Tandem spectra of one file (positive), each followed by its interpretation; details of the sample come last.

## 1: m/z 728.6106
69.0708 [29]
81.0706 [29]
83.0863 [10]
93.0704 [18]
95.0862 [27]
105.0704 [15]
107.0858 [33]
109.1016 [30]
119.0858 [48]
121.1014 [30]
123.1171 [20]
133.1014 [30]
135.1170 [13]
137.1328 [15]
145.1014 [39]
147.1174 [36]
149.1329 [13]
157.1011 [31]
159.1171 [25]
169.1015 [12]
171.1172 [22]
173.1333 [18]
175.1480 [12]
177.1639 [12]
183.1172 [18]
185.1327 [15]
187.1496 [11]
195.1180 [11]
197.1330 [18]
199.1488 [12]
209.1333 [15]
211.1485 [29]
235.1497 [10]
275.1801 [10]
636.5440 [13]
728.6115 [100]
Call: Small ions: 147.1174 C11H15+, 145.1014 C11H13+, 133.1014 C10H13+, 121.1014 C9H13+, 119.0858 C9H11+, 109.1016 C8H13+, 107.0858 C8H11+, 81.0706 C6H9+. tR 16.8 min.

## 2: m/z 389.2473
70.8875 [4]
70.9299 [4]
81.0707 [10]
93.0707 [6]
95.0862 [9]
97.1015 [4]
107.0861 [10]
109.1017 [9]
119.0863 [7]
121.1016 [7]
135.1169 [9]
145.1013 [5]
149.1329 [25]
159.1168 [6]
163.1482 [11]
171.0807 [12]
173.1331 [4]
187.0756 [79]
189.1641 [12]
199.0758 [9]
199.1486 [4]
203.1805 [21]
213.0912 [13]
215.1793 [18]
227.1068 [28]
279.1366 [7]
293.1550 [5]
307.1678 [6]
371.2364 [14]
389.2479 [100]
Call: Small ions: 149.1329 C11H17+, 121.1016 C9H13+, 119.0863 C9H11+, 109.1017 C8H13+, 107.0861 C8H11+, 95.0862 C7H11+, 93.0707 C7H9+, 81.0707 C6H9+. tR 16.8 min.

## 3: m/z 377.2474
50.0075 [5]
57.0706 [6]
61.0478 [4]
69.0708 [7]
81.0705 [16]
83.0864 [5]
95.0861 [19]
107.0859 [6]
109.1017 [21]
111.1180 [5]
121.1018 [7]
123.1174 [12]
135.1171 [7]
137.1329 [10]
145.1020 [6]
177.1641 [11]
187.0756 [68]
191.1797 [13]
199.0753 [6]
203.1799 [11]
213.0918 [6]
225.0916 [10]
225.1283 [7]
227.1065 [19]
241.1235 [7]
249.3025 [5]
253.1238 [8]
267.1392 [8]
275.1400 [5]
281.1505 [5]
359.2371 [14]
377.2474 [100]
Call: Neutral losses: H2O to 359.2371. Fragments: 187.0756 C12H11O2+, 109.1017 C8H13+. Ion C26H33O2+, likely [M+H]+ of C26H32O2; structure open. (p = 0.87). tR 16.9 min.
Structure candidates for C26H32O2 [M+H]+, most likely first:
  26% CC(C)=CCCC(C)=CCCC(C)=CCC1=C(C)C(=O)c2ccccc2C1=O
  8% CC(C)=CCCC(C)=CCCC1(C)C=Cc2c(C)c(O)c3ccccc3c2O1
  66% other

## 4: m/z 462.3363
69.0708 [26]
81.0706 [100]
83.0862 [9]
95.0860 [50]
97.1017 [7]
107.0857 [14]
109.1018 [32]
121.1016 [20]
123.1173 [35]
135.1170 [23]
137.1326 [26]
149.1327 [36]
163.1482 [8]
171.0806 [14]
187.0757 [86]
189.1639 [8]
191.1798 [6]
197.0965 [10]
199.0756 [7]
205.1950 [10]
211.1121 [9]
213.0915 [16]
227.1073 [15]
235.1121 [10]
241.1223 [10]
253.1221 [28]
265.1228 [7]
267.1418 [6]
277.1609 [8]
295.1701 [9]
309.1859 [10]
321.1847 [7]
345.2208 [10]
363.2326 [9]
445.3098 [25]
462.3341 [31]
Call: Small ions: 135.1170 C10H15+, 123.1173 C9H15+, 121.1016 C9H13+, 109.1018 C8H13+, 107.0857 C8H11+, 95.0860 C7H11+, 83.0862 C6H11+, 81.0706 C6H9+. Tentative formulas, best first: C23H48N3O4S+ (score 0.15, explains 72%). tR 16.9 min.

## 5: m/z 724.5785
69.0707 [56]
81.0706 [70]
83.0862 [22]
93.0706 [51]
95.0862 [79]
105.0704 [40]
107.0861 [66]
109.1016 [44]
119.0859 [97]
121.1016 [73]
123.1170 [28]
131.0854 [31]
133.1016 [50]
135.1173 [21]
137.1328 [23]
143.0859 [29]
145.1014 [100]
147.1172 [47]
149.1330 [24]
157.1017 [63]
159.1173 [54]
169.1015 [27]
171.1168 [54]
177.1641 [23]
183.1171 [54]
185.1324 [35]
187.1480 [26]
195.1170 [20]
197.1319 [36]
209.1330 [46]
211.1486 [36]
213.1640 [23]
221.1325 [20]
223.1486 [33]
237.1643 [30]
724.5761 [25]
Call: Small ions: 157.1017 C12H13+, 145.1014 C11H13+, 121.1016 C9H13+, 119.0859 C9H11+, 107.0861 C8H11+, 95.0862 C7H11+, 81.0706 C6H9+, 69.0707 C5H9+. tR 16.9 min.

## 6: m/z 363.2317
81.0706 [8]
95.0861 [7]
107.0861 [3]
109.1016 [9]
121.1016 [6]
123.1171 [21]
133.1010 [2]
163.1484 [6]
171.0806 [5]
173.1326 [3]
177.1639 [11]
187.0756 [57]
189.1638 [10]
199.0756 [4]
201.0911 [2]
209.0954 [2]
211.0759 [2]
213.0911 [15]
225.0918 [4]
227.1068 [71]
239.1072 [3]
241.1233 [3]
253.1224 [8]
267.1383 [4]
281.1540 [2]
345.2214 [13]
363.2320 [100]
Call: Neutral losses: H2O to 345.2214. Fragments: 227.1068 C15H15O2+, 187.0756 C12H11O2+, 123.1171 C9H15+. Ion formula probably C25H31O2+. (p = 0.65). tR 16.9 min.
Structure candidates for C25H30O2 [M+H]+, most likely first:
  6% CC(C)=CCC(C)=CCCC(C)=CCC1=C(C)C(=O)c2ccccc2C1=O
  4% CC(C)=CCCC(C)=CCCC(C)=CCC1=CC(=O)c2ccccc2C1=O
  90% other

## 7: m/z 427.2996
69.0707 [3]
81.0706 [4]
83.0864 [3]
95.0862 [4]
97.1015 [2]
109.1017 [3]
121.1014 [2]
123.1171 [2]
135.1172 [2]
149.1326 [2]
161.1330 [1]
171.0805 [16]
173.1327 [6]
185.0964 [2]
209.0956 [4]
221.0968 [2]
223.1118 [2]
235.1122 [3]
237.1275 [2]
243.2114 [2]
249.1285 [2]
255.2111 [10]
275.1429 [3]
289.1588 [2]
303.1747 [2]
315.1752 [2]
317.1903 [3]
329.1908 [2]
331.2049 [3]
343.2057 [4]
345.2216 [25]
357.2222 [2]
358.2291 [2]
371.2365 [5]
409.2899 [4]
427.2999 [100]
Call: Neutral losses: H2O to 409.2899. Ion formula probably C31H39O+. Another ion of the same compound would help confirm this. (p = 0.88). tR 16.9 min.

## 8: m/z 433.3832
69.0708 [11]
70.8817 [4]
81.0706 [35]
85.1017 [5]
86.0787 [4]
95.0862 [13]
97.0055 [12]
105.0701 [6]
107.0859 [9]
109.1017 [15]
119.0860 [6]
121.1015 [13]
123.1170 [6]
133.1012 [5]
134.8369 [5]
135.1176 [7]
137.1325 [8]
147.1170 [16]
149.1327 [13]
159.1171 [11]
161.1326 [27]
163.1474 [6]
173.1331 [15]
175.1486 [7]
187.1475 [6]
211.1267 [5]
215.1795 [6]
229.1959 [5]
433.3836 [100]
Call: Fragment formulas: 161.1326 C12H17+, 81.0706 C6H9+. Ion formula probably C32H49+. (p = 0.84). tR 16.9 min.

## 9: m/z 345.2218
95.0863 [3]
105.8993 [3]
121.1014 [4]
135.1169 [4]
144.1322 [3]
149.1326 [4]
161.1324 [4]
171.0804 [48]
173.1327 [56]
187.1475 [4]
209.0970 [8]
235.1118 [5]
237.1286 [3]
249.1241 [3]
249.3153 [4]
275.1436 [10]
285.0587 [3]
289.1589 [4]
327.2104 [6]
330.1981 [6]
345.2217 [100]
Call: Peaks explained: 275.1436 C20H19O+, 209.0970 C15H13O+, 173.1327 C13H17+, 171.0804 C12H11O+, 149.1326 C11H17+, 135.1169 C10H15+. Ion formula probably C25H29O+. (p = 0.54). tR 16.9 min.
Structure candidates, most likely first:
  10% 22,27-dinor-zyggomphic acid b, CC1=CC(C)(C=CC=Cc2ccccc2)C(C)(C(=O)O)C2C(C)=CC(C)C12 as [M+H-H2O]+
  4% CCCCc1ccc(C2CC=C(C#Cc3ccc(OC)cc3)CC2)cc1 as [M+H]+
  4% O=C1C(=Cc2ccccc2)CCC1CC1CCCC(C2=CCCCC2)C1=O as [M+H-H2O]+
  82% other

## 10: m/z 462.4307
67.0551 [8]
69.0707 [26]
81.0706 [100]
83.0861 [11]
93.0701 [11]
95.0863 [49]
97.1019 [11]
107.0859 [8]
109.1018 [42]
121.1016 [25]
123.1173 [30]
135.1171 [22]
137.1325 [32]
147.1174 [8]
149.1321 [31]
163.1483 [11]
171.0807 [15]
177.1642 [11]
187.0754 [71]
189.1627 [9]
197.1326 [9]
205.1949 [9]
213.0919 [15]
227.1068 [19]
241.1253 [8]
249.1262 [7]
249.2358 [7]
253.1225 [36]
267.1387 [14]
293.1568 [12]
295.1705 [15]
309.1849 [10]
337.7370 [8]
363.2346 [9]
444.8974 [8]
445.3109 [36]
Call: Small ions: 135.1171 C10H15+, 123.1173 C9H15+, 121.1016 C9H13+, 109.1018 C8H13+, 97.1019 C7H13+, 95.0863 C7H11+, 81.0706 C6H9+, 69.0707 C5H9+. tR 16.9 min.

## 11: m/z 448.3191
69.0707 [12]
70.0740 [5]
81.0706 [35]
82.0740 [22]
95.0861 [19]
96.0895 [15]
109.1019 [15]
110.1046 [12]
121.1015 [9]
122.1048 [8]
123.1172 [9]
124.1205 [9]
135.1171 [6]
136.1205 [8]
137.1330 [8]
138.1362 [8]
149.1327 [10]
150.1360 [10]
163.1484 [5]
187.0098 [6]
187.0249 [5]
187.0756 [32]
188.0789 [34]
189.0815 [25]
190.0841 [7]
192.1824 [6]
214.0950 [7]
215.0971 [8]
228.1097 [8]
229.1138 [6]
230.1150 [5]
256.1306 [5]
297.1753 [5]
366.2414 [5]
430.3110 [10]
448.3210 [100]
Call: Neutral losses: H2O to 430.3110. Small ions: 149.1327 C11H17+, 137.1330 C10H17+, 135.1171 C10H15+, 123.1172 C9H15+, 121.1015 C9H13+, 109.1019 C8H13+, 95.0861 C7H11+, 81.0706 C6H9+. tR 16.9 min.

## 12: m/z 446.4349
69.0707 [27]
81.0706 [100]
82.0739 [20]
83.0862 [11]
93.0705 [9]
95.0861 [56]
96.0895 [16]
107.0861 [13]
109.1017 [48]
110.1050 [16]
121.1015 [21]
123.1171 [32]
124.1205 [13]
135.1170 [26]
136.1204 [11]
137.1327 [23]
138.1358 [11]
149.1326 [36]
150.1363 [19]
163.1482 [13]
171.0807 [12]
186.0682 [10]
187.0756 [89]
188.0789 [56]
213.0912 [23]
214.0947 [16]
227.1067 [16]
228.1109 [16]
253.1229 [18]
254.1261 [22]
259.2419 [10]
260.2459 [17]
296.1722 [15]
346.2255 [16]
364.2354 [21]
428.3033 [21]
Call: Small ions: 137.1327 C10H17+, 123.1171 C9H15+, 121.1015 C9H13+, 109.1017 C8H13+, 107.0861 C8H11+, 95.0861 C7H11+, 83.0862 C6H11+, 81.0706 C6H9+. tR 17.0 min.

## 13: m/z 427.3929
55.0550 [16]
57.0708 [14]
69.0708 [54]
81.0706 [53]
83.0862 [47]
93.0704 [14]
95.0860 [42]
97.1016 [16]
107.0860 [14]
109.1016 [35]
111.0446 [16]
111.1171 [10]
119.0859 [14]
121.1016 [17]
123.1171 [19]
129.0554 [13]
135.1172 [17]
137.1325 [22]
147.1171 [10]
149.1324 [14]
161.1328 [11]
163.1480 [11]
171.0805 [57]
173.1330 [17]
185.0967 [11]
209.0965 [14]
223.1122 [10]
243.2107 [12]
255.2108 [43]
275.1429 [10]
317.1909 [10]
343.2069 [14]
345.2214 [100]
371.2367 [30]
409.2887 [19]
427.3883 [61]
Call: Ion formula probably C30H51O+. (p = 0.81). tR 17.0 min.
Structure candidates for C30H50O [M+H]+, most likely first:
  7% Citrostadienol, CC=C(CCC(C)C1CCC2C3=CCC4C(C)C(O)CCC4(C)C3CCC21C)C(C)C
  6% obtusifoliol, C=C(CCC(C)C1CCC2(C)C3=C(CCC12C)C1(C)CCC(O)C(C)C1CC3)C(C)C
  87% other

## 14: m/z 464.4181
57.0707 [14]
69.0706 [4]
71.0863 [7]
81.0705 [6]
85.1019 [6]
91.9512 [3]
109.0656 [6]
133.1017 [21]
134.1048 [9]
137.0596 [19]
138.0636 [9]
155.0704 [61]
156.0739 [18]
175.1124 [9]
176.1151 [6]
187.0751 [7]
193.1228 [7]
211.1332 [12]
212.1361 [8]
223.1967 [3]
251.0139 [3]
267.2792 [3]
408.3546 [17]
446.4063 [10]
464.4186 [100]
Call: Ion formula probably C30H55O3+. What was isolated is the M+1 isotope of that ion. (p = 0.89). tR 17.1 min.

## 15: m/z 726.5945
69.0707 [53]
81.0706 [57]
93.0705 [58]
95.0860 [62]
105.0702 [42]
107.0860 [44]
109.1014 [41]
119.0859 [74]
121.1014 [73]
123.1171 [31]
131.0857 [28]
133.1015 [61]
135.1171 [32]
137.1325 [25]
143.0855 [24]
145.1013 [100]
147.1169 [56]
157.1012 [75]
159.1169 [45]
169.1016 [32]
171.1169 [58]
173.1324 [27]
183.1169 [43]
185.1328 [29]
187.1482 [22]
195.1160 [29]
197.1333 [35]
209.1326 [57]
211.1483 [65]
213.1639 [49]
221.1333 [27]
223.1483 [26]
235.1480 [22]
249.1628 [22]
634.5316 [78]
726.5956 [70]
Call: Small ions: 133.1015 C10H13+, 121.1014 C9H13+, 119.0859 C9H11+, 107.0860 C8H11+, 95.0860 C7H11+, 93.0705 C7H9+, 81.0706 C6H9+, 69.0707 C5H9+. tR 17.1 min.

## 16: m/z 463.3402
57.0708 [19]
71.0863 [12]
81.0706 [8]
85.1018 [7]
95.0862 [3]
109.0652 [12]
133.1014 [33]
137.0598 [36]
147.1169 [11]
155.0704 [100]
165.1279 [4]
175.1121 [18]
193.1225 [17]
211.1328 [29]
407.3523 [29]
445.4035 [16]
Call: Small ions: 133.1014 C10H13+, 109.0652 C7H9O+, 85.1018 C6H13+, 81.0706 C6H9+, 71.0863 C5H11+. tR 17.1 min.

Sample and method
Organism: Halapricum desulfurican
Instrument: Q Exactive
Material: archaeal cells, intact polar lipids
Strain: HSR12-1
Dataset: Lipidome of archaea From Hypersaline Lakes1
Tags: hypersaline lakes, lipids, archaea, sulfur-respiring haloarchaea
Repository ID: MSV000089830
